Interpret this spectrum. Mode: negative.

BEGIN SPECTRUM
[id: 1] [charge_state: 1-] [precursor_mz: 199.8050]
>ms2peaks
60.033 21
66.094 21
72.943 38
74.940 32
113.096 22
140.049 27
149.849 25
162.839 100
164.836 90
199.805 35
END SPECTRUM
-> Reads as inorganic or metal-containing ion. Retention 524 s. Energy setting: 35.

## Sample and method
Organism or sample type: Homo sapiens
MS platform: Thermo Orbitrap Fusion Lumos Tribrid
Preparation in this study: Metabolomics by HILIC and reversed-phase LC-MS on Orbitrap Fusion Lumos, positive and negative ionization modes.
Treatment: rapamycin (mTOR inhibitor)
Health: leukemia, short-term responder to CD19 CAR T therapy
Material: CAR-T cells
Method: HILIC negative mode
Title: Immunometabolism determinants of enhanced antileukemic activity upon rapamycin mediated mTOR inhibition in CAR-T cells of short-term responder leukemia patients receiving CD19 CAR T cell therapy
